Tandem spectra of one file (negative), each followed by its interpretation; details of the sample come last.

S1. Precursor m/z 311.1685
very strong [>60%] at m/z 311.1689 [precursor].
weak [<5%] at m/z 149.0975 [C10H13O-], 183.0121 [C8H7O3S-].
Ion formula probably C17H27O3S-. Class: Benzene and substituted derivatives.

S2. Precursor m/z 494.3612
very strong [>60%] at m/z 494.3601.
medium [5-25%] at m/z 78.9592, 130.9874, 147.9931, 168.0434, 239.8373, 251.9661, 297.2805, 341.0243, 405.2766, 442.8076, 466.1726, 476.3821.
Ion formula probably C25H53NO6P-.

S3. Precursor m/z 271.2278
very strong [>60%] at m/z 271.2280 [precursor].
medium [5-25%] at m/z 225.2225 [C15H29O- (loss of CH2O2)].
weak [<5%] at m/z 253.2183.
The ion is C16H31O3-. Class: Fatty Acyls.

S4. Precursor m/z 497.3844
very strong [>60%] at m/z 497.3838 [precursor].
strong [25-60%] at m/z 297.2437 [C18H33O3-], 453.3959 [C28H53O4- (loss of CO2)].
medium [5-25%] at m/z 56.0719, 64.0379, 72.0819, 155.1441 [C10H19O-], 171.9837, 246.2382, 313.2374, 417.4105, 461.4023, 479.4107.
Ion formula probably C29H53O6-.

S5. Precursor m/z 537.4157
very strong [>60%] at m/z 537.4161 [precursor].
medium [5-25%] at m/z 475.4159 [C31H55O3- (loss of CH2O3)], 519.4056 [C32H55O5- (loss of H2O)].
weak [<5%] at m/z 59.0139, 115.0403 [C5H7O3-], 239.1655, 279.2332, 295.2282, 297.2440 [C18H33O3-], 313.2386 [C18H33O4-], 315.2509, 315.2700 [C22H35O-], 333.2799 [C22H37O2-], 377.2714, 421.3663, 457.4049 [C31H53O2- (loss of CH4O4)], 493.4269 [C31H57O4- (loss of CO2)], 501.3950 [C32H53O4- (loss of 2 H2O)].
[M-H]- of C32H58O6; a weak lead is 13,20-dioxodotriacontanedioic acid, O=C(O)CCCCCCCCCCCC(=O)CCCCCCC(=O)CCCCCCCCCCCC(=O)O or something close to it. Class: Fatty Acyls.
Candidates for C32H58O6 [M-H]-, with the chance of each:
0.21 13,20-dioxodotriacontanedioic acid, O=C(O)CCCCCCCCCCCC(=O)CCCCCCC(=O)CCCCCCCCCCCC(=O)O
0.79 not listed

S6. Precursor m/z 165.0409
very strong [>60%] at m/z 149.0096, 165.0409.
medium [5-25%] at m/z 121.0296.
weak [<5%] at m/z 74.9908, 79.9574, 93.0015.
Tentative formulas, best first: C6H13OS2-, score 0.37.

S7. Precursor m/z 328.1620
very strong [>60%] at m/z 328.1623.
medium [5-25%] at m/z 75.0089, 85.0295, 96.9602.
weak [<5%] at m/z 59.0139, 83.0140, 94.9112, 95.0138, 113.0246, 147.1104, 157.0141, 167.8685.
Unassigned.

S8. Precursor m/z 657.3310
very strong [>60%] at m/z 577.3747 [C33H53O8- (loss of SO3)], 657.3304 [precursor].
strong [25-60%] at m/z 96.9602 [HO4S-].
medium [5-25%] at m/z 55.0135, 83.0031, 163.8145, 175.0418, 259.9017, 280.8797, 559.3612, 560.3610.
Ion formula probably C33H53O11S-.
Candidates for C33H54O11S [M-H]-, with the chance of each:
0.19 CC(C)C(CCC(C)C1CCC2C3CC=C4CC(OS(=O)(=O)O)CCC4(C)C3CCC12C)OC1OC(C(=O)O)C(O)C(O)C1O
0.81 not listed
